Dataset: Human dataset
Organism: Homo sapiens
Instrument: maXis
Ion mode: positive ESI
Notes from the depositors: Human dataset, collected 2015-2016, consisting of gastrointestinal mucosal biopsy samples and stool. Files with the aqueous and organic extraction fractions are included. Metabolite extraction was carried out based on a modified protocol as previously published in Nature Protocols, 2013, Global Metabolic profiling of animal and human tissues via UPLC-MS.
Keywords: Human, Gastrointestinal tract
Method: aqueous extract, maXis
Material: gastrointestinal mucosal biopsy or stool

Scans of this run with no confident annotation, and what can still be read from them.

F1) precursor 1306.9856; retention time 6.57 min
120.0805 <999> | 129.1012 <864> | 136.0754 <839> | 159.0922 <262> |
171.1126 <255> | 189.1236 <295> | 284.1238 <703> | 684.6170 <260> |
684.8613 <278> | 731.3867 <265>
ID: By mass alone: 136.0754 C8H10NO+. Commonly read as 136.0754 (tyrosine immonium), though other structures fit. Formula: undetermined. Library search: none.

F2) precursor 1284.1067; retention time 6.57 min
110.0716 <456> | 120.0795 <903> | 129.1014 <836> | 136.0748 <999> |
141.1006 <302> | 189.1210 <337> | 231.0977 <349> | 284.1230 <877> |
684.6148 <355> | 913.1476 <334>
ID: Formula: undetermined. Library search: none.

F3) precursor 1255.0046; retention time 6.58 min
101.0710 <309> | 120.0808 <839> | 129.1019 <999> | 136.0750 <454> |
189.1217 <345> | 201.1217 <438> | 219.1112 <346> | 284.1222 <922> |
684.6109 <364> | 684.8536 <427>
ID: By mass alone: 101.0710 C4H9N2O+. Formula: undetermined. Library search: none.

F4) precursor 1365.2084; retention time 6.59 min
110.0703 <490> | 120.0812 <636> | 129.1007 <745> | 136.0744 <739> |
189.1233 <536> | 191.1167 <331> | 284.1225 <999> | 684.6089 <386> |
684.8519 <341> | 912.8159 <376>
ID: By mass alone: 110.0703 C5H8N3+. Commonly read as 110.0703 (histidine immonium), though other structures fit. Formula: undetermined. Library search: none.

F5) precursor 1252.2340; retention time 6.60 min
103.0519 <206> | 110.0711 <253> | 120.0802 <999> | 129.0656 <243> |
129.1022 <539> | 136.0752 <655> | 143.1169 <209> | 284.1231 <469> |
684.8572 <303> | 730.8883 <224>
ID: Formula: undetermined. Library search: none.

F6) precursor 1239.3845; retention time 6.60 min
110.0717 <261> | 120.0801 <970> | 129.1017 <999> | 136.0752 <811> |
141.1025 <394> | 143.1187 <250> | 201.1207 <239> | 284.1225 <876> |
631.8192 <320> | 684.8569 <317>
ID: By mass alone: 141.1025 C7H13N2O+. Formula: undetermined. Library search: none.

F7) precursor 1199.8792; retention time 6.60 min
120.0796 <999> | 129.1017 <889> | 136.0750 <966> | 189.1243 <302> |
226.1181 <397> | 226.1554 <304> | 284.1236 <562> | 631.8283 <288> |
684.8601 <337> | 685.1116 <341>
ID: Formula: undetermined. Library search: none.

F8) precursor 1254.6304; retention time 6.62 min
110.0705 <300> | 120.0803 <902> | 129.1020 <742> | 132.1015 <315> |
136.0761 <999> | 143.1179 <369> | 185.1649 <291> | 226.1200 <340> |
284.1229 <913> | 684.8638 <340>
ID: By mass alone: 143.1179 C7H15N2O+, 136.0761 C8H10NO+, 110.0705 C5H8N3+. Commonly read as 136.0761 (tyrosine immonium), 110.0705 (histidine immonium), though other structures fit. Formula: undetermined. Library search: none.

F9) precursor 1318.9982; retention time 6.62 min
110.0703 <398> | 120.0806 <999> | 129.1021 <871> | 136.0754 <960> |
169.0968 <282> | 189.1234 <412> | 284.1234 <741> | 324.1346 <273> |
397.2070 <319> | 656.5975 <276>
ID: By mass alone: 136.0754 C8H10NO+, 110.0703 C5H8N3+. Commonly read as 136.0754 (tyrosine immonium), 110.0703 (histidine immonium), though other structures fit. Formula: undetermined. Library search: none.

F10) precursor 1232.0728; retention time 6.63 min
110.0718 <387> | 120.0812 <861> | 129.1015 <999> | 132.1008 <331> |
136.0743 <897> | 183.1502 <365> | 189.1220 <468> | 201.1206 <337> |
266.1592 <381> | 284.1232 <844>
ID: Formula: undetermined. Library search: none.

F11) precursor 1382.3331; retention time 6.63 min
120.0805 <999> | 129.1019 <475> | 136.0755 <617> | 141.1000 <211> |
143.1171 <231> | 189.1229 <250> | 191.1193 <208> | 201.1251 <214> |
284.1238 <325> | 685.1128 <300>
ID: By mass alone: 136.0755 C8H10NO+. Commonly read as 136.0755 (tyrosine immonium), though other structures fit. Formula: undetermined. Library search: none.

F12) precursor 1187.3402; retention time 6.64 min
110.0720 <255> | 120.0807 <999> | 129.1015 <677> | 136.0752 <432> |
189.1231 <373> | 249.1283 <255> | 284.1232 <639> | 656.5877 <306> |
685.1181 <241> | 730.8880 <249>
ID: Formula: undetermined. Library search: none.

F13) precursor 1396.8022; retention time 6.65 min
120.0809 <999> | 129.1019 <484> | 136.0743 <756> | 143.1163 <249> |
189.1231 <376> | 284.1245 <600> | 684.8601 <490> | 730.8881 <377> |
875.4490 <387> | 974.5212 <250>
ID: Formula: undetermined. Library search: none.

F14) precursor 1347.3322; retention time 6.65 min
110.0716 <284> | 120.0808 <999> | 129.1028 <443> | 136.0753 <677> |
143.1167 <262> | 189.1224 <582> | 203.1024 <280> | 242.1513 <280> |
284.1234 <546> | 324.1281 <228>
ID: Formula: undetermined. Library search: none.

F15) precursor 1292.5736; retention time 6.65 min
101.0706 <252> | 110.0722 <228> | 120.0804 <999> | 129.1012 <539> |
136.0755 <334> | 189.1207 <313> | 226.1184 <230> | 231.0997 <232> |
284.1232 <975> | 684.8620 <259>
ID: By mass alone: 136.0755 C8H10NO+, 101.0706 C4H9N2O+. Commonly read as 136.0755 (tyrosine immonium), though other structures fit. Formula: undetermined. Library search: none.

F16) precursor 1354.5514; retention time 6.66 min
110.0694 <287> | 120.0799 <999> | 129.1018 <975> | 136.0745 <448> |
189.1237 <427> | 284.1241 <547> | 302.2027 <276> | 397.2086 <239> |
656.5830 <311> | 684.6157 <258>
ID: Formula: undetermined. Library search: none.

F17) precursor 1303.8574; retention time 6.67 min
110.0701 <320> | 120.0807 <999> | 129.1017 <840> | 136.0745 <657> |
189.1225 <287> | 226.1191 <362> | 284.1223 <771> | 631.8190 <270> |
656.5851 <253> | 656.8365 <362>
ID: By mass alone: 110.0701 C5H8N3+. Commonly read as 110.0701 (histidine immonium), though other structures fit. Formula: undetermined. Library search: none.

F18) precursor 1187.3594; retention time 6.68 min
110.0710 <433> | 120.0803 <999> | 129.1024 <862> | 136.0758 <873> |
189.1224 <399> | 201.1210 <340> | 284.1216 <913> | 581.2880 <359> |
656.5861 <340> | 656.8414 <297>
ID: By mass alone: 136.0758 C8H10NO+. Commonly read as 136.0758 (tyrosine immonium), though other structures fit. Formula: undetermined. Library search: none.

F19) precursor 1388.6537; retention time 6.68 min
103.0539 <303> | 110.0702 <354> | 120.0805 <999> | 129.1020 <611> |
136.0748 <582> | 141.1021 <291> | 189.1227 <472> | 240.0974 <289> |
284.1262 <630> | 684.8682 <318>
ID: By mass alone: 141.1021 C7H13N2O+, 110.0702 C5H8N3+, 103.0539 C8H7+. Commonly read as 110.0702 (histidine immonium), though other structures fit. Formula: undetermined. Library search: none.

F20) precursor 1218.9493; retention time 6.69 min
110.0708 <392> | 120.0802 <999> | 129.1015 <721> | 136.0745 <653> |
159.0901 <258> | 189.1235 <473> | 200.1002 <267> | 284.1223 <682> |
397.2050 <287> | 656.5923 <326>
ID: Formula: undetermined. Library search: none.

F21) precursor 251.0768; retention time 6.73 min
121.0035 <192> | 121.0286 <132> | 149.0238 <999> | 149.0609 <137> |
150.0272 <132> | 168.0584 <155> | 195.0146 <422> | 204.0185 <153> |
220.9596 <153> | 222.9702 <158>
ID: Mass differences fit C4H8 to 195.0146. Formula: undetermined. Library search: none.

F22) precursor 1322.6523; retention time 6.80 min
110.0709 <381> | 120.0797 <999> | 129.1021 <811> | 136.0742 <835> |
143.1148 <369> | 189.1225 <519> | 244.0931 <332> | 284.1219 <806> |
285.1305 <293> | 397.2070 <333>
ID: Formula: undetermined. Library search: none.

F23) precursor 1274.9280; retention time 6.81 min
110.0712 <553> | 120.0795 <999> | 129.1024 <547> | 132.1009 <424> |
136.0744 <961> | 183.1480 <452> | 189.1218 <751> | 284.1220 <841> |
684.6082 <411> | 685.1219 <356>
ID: Formula: undetermined. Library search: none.

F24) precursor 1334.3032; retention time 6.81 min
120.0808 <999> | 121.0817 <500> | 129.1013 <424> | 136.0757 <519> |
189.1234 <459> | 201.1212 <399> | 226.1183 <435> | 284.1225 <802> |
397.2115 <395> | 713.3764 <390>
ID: By mass alone: 136.0757 C8H10NO+. Commonly read as 136.0757 (tyrosine immonium), though other structures fit. Formula: undetermined. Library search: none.

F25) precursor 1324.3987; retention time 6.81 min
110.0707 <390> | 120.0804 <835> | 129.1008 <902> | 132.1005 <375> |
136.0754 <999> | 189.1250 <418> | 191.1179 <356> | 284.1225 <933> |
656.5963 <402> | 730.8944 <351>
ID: By mass alone: 136.0754 C8H10NO+. Commonly read as 136.0754 (tyrosine immonium), though other structures fit. Formula: undetermined. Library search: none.

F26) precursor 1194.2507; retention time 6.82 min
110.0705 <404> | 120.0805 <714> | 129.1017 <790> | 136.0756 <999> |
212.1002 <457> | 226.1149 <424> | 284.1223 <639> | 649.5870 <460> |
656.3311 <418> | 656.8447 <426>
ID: By mass alone: 136.0756 C8H10NO+, 110.0705 C5H8N3+. Commonly read as 136.0756 (tyrosine immonium), 110.0705 (histidine immonium), though other structures fit. Formula: undetermined. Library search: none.

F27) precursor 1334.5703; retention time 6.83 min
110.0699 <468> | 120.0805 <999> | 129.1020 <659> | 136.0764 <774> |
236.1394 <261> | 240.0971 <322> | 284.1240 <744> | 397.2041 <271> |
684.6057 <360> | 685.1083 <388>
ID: Formula: undetermined. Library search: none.

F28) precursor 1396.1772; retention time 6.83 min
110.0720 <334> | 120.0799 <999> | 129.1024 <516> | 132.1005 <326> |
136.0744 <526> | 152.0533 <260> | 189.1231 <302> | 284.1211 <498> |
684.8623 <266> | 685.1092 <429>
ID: Formula: undetermined. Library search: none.

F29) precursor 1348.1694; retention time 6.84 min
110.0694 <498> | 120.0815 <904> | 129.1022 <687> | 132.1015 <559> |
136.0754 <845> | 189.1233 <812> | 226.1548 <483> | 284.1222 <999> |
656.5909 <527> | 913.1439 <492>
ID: By mass alone: 136.0754 C8H10NO+. Commonly read as 136.0754 (tyrosine immonium), though other structures fit. Formula: undetermined. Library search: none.

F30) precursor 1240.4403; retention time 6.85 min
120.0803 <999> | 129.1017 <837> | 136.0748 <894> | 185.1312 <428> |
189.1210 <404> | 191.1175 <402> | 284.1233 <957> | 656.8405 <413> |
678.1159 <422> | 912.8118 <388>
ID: Formula: undetermined. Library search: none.
